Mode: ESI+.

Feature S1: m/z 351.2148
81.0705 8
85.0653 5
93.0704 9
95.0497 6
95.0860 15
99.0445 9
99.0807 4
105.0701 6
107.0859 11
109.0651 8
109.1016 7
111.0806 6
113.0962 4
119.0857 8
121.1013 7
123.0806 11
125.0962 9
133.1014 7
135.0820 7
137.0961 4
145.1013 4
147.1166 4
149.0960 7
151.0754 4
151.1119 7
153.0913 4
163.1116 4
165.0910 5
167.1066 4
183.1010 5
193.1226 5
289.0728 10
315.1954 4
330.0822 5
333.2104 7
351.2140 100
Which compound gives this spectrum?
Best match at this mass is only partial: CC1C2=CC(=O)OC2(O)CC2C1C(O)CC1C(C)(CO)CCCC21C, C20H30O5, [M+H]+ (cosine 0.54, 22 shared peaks). Low-mass fragments fit 163.1116 C11H15O+, 153.0913 C9H13O2+, 151.1119 C10H15O+, 149.0960 C10H13O+, 147.1166 C11H15+, 145.1013 C11H13+, 137.0961 C9H13O+, 133.1014 C10H13+, 121.1013 C9H13+, 119.0857 C9H11+, 113.0962 C7H13O+, 111.0806 C7H11O+, 109.1016 C8H13+, 109.0651 C7H9O+, 107.0859 C8H11+, 105.0701 C8H9+, 99.0807 C6H11O+, 99.0445 C5H7O2+, 95.0860 C7H11+, 95.0497 C6H7O+, 93.0704 C7H9+, 85.0653 C5H9O+. RT = 4.0 min

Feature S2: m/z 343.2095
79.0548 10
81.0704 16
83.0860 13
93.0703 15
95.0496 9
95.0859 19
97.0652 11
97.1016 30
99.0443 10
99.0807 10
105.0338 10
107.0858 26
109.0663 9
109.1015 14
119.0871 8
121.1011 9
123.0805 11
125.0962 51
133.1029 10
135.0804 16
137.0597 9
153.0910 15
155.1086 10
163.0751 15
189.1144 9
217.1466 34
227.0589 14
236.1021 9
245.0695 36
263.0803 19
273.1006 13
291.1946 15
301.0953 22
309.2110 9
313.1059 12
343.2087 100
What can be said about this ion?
Low-mass fragments fit 121.1011 C9H13+, 109.1015 C8H13+, 107.0858 C8H11+, 99.0807 C6H11O+, 99.0443 C5H7O2+, 97.1016 C7H13+, 97.0652 C6H9O+, 95.0859 C7H11+, 95.0496 C6H7O+, 93.0703 C7H9+, 83.0860 C6H11+, 81.0704 C6H9+, 79.0548 C6H7+. RT = 4.0 min

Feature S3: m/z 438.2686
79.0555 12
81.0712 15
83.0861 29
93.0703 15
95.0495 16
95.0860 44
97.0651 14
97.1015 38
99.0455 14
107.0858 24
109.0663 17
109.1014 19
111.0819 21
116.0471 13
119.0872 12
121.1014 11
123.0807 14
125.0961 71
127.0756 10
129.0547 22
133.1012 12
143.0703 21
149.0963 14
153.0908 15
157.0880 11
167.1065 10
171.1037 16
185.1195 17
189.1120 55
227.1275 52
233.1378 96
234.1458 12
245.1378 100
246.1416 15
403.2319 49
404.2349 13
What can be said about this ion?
Tentative composition C20H40NO9+. This ion alone may not settle the call. Confidence 0.51. RT = 4.1 min.
Fragment ions: m/z 83.0861 C6H11+; m/z 93.0703 C7H9+; m/z 95.0495 C6H7O+; m/z 95.0860 C7H11+; m/z 97.0651 C6H9O+; m/z 97.1015 C7H13+; m/z 107.0858 C8H11+; m/z 109.1014 C8H13+; m/z 121.1014 C9H13+; m/z 127.0756 C7H11O2+; m/z 129.0547 C6H9O3+; m/z 133.1012 C10H13+; m/z 143.0703 C7H11O3+; m/z 149.0963 C10H13O+; m/z 153.0908 C9H13O2+; m/z 157.0880 C11H11N+•; m/z 167.1065 C10H15O2+; m/z 171.1037 C12H13N+•; m/z 185.1195 C13H15N+•; m/z 189.1120 C9H17O4+; m/z 227.1275 C12H19O4+; m/z 233.1378 C11H21O5+; m/z 245.1378 C12H21O5+; m/z 403.2319 C20H35O8+ (H2O + NH3 lost)

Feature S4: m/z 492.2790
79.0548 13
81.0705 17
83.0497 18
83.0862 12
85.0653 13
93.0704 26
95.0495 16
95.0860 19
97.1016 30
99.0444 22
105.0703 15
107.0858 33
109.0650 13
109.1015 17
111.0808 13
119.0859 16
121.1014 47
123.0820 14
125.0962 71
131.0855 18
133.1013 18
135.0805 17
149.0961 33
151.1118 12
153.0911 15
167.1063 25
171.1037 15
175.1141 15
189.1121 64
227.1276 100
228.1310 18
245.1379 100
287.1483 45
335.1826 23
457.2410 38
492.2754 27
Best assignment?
Low-mass fragments fit 151.1118 C10H15O+, 149.0961 C10H13O+, 133.1013 C10H13+, 131.0855 C10H11+, 121.1014 C9H13+, 119.0859 C9H11+, 111.0808 C7H11O+, 109.1015 C8H13+, 109.0650 C7H9O+, 107.0858 C8H11+, 105.0703 C8H9+, 99.0444 C5H7O2+, 97.1016 C7H13+, 95.0860 C7H11+, 95.0495 C6H7O+, 93.0704 C7H9+, 85.0653 C5H9O+, 83.0497 C5H7O+, 81.0705 C6H9+, 79.0548 C6H7+. RT = 4.1 min

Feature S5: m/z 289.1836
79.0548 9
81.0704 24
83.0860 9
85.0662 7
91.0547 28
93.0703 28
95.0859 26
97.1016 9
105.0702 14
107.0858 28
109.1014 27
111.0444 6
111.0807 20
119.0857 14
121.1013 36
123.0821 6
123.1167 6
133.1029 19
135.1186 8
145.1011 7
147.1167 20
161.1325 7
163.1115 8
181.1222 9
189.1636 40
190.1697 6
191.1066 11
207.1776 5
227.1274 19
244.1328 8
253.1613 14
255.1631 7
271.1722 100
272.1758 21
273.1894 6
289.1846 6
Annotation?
Formula candidates: C15H29O3S+ 0.82. Assuming C15H29O3S+: assigned ions: 271.1722 C15H27O2S+, 253.1613 C15H25OS+, 189.1636 C14H21+, 181.1222 C11H17O2+, 161.1325 C12H17+, 147.1167 C11H15+, 145.1011 C11H13+, 123.1167 C9H15+, 121.1013 C9H13+, 119.0857 C9H11+, 111.0807 C7H11O+, 111.0444 C6H7O2+, 109.1014 C8H13+, 107.0858 C8H11+, 105.0702 C8H9+, 97.1016 C7H13+, 95.0859 C7H11+, 93.0703 C7H9+, 91.0547 C7H7+, 83.0860 C6H11+, 81.0704 C6H9+, 79.0548 C6H7+. Precursor loses H2O to 271.1722. RT = 4.2 min

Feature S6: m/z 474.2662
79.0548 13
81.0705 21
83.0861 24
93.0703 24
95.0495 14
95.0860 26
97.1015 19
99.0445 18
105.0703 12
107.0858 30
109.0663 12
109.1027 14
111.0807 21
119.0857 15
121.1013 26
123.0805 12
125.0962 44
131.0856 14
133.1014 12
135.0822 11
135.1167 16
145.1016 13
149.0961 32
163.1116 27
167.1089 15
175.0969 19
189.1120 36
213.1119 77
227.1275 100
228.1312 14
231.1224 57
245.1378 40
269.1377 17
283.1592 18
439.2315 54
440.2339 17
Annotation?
Low-mass fragments fit 163.1116 C11H15O+, 149.0961 C10H13O+, 145.1016 C11H13+, 135.1167 C10H15+, 133.1014 C10H13+, 131.0856 C10H11+, 121.1013 C9H13+, 119.0857 C9H11+, 111.0807 C7H11O+, 107.0858 C8H11+, 105.0703 C8H9+, 99.0445 C5H7O2+, 97.1015 C7H13+, 95.0860 C7H11+, 95.0495 C6H7O+, 93.0703 C7H9+, 83.0861 C6H11+, 81.0705 C6H9+, 79.0548 C6H7+. RT = 4.2 min

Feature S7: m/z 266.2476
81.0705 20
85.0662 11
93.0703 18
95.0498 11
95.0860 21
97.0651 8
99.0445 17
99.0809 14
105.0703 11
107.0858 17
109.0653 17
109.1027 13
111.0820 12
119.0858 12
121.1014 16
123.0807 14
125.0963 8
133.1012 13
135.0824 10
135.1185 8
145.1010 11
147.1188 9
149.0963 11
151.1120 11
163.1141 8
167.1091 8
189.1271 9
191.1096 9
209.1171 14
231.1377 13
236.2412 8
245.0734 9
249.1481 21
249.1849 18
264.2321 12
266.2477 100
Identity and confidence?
Tentative composition C17H32NO+. RT = 4.3 min

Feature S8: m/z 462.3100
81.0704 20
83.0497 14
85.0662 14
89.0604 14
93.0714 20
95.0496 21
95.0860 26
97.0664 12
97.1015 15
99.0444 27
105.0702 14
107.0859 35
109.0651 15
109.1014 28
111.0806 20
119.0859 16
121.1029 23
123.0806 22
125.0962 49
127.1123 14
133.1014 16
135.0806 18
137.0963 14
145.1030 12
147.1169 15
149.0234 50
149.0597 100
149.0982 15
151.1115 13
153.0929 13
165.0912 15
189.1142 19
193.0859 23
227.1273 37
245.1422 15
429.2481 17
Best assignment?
Low-mass fragments fit 151.1115 C10H15O+, 147.1169 C11H15+, 137.0963 C9H13O+, 133.1014 C10H13+, 127.1123 C8H15O+, 119.0859 C9H11+, 111.0806 C7H11O+, 109.1014 C8H13+, 109.0651 C7H9O+, 107.0859 C8H11+, 105.0702 C8H9+, 99.0444 C5H7O2+, 97.1015 C7H13+, 95.0860 C7H11+, 95.0496 C6H7O+, 83.0497 C5H7O+, 81.0704 C6H9+. RT = 4.3 min

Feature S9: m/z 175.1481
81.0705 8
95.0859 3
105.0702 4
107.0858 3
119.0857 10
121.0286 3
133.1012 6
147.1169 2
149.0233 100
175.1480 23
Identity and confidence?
Composition C13H19+; not identified further. This ion alone may not settle the call. Some main peaks are unassigned, so the spectrum may be mixed. RT = 4.4 min

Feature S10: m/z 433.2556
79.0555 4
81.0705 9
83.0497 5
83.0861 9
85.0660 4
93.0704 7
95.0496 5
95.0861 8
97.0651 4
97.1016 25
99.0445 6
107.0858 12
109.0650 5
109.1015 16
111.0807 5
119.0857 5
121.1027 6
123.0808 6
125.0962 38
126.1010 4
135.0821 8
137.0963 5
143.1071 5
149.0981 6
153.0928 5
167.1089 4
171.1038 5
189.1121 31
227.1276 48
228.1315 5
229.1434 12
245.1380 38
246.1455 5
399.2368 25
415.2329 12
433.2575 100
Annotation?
Formula candidates: C23H38NaO6+ 0.13. Low-mass fragments fit 143.1071 C8H15O2+, 137.0963 C9H13O+, 119.0857 C9H11+, 111.0807 C7H11O+, 109.1015 C8H13+, 109.0650 C7H9O+, 107.0858 C8H11+, 99.0445 C5H7O2+, 97.1016 C7H13+, 97.0651 C6H9O+, 95.0861 C7H11+, 95.0496 C6H7O+, 93.0704 C7H9+, 83.0861 C6H11+, 83.0497 C5H7O+, 81.0705 C6H9+. RT = 4.5 min

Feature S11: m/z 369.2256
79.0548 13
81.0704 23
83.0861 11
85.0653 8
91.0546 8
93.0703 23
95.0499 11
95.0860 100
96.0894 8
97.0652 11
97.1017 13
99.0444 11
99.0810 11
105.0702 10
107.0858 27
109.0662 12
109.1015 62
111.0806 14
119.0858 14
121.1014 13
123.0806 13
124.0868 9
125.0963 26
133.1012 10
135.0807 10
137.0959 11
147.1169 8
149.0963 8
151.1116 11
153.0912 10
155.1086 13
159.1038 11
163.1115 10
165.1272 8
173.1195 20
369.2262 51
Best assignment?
Tentative composition C20H33O6+. This ion alone may not settle the call. Confidence 0.81. RT = 4.5 min.
Fragment ions: m/z 79.0548 C6H7+; m/z 81.0704 C6H9+; m/z 83.0861 C6H11+; m/z 85.0653 C5H9O+; m/z 91.0546 C7H7+; m/z 93.0703 C7H9+; m/z 95.0499 C6H7O+; m/z 95.0860 C7H11+; m/z 97.0652 C6H9O+; m/z 97.1017 C7H13+; m/z 99.0444 C5H7O2+; m/z 99.0810 C6H11O+; m/z 105.0702 C8H9+; m/z 107.0858 C8H11+; m/z 109.1015 C8H13+; m/z 111.0806 C7H11O+; m/z 119.0858 C9H11+; m/z 121.1014 C9H13+; m/z 133.1012 C10H13+; m/z 137.0959 C9H13O+; m/z 147.1169 C11H15+; m/z 149.0963 C10H13O+; m/z 151.1116 C10H15O+; m/z 153.0912 C9H13O2+; m/z 163.1115 C11H15O+; m/z 165.1272 C11H17O+; m/z 369.2262 C20H33O6+ precursor

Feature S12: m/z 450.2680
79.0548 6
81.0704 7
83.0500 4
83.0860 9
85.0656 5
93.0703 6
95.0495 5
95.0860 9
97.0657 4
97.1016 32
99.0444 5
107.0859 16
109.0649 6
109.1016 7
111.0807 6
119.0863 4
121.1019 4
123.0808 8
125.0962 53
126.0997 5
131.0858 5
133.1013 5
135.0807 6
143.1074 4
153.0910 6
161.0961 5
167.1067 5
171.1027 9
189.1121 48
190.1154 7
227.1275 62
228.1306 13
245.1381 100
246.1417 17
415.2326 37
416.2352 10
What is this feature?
Tentative composition C21H40NO9+. RT = 4.5 min.
Fragment ions: m/z 79.0548 C6H7+; m/z 81.0704 C6H9+; m/z 83.0500 C5H7O+; m/z 83.0860 C6H11+; m/z 85.0656 C5H9O+; m/z 93.0703 C7H9+; m/z 95.0495 C6H7O+; m/z 95.0860 C7H11+; m/z 97.0657 C6H9O+; m/z 97.1016 C7H13+; m/z 99.0444 C5H7O2+; m/z 107.0859 C8H11+; m/z 109.0649 C7H9O+; m/z 109.1016 C8H13+; m/z 111.0807 C7H11O+; m/z 119.0863 C9H11+; m/z 121.1019 C9H13+; m/z 131.0858 C10H11+; m/z 133.1013 C10H13+; m/z 143.1074 C8H15O2+; m/z 153.0910 C9H13O2+; m/z 161.0961 C11H13O+; m/z 167.1067 C10H15O2+; m/z 171.1027 C9H15O3+; m/z 189.1121 C9H17O4+; m/z 227.1275 C12H19O4+; m/z 245.1381 C12H21O5+; m/z 415.2326 C21H35O8+ (H2O + NH3 lost)

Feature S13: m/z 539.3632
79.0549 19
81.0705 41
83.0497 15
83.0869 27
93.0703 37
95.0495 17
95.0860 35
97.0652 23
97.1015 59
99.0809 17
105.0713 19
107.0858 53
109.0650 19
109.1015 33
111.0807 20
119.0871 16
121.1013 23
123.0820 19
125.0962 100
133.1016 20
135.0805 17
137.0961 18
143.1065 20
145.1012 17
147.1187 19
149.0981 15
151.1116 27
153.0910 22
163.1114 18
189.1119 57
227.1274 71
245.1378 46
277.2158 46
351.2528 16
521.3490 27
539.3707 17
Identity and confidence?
Formula candidates: C27H57O6P2+ 0.56. If right, neutral C27H56O6P2, [M+H]+. Assuming C27H57O6P2+: peaks explained: 277.2158 C18H29O2+, 163.1114 C11H15O+, 153.0910 C9H13O2+, 151.1116 C10H15O+, 145.1012 C11H13+, 143.1065 C8H15O2+, 137.0961 C9H13O+, 133.1016 C10H13+, 121.1013 C9H13+, 111.0807 C7H11O+, 109.1015 C8H13+, 109.0650 C7H9O+, 107.0858 C8H11+, 99.0809 C6H11O+, 97.1015 C7H13+, 97.0652 C6H9O+, 95.0860 C7H11+, 95.0495 C6H7O+, 93.0703 C7H9+, 83.0497 C5H7O+, 81.0705 C6H9+, 79.0549 C6H7+. RT = 4.5 min

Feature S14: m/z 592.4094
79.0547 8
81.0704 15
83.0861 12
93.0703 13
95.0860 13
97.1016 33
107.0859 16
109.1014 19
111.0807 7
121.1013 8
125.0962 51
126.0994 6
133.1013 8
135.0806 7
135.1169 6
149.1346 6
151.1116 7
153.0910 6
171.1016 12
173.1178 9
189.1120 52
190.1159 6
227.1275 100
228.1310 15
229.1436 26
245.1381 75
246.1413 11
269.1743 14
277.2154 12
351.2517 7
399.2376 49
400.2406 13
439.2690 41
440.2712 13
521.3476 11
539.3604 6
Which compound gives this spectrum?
Low-mass fragments fit 173.1178 C9H17O3+, 171.1016 C9H15O3+, 151.1116 C10H15O+, 135.1169 C10H15+, 133.1013 C10H13+, 121.1013 C9H13+, 111.0807 C7H11O+, 109.1014 C8H13+, 107.0859 C8H11+, 97.1016 C7H13+, 95.0860 C7H11+, 93.0703 C7H9+, 83.0861 C6H11+, 81.0704 C6H9+, 79.0547 C6H7+. RT = 4.5 min

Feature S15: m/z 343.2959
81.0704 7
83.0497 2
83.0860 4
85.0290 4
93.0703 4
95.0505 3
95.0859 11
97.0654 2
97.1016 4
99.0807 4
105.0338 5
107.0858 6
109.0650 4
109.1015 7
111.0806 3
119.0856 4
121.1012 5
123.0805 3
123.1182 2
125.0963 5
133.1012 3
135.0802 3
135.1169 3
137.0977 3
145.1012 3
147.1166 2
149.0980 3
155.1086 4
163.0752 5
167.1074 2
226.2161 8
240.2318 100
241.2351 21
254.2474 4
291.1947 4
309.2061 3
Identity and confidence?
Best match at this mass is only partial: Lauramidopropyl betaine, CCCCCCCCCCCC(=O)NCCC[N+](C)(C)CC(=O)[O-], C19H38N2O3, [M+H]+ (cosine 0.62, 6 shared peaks). Formula candidates: C19H39N2O3+ 0.34. Low-mass fragments fit 109.1015 C8H13+, 107.0858 C8H11+, 95.0859 C7H11+, 81.0704 C6H9+. RT = 4.5 min

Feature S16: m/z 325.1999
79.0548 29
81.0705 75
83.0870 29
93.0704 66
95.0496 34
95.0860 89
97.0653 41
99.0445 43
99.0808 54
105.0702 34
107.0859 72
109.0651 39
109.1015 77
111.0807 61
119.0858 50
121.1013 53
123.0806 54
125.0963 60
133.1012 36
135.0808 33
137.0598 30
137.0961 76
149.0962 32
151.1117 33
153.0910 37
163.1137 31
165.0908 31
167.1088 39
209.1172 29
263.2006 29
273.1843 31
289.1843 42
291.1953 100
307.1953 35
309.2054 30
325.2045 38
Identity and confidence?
Composition C18H29O5+; not identified further. Confidence 0.99. RT = 4.6 min.
Fragment ions: m/z 79.0548 C6H7+; m/z 81.0705 C6H9+; m/z 93.0704 C7H9+; m/z 95.0496 C6H7O+; m/z 95.0860 C7H11+; m/z 97.0653 C6H9O+; m/z 99.0445 C5H7O2+; m/z 99.0808 C6H11O+; m/z 105.0702 C8H9+; m/z 107.0859 C8H11+; m/z 109.0651 C7H9O+; m/z 109.1015 C8H13+; m/z 111.0807 C7H11O+; m/z 119.0858 C9H11+; m/z 121.1013 C9H13+; m/z 133.1012 C10H13+; m/z 137.0598 C8H9O2+; m/z 137.0961 C9H13O+; m/z 149.0962 C10H13O+; m/z 151.1117 C10H15O+; m/z 153.0910 C9H13O2+; m/z 165.0908 C10H13O2+; m/z 209.1172 C12H17O3+; m/z 263.2006 C17H27O2+ (CH2O3 lost); m/z 325.2045 C18H29O5+ precursor

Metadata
Organism: Homo sapiens
Acquired on: Q Exactive
Preparation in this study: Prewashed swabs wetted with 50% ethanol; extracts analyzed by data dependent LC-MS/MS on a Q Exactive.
Run details: extract: 50% ethanol swab; material: skin and surface swab
Study: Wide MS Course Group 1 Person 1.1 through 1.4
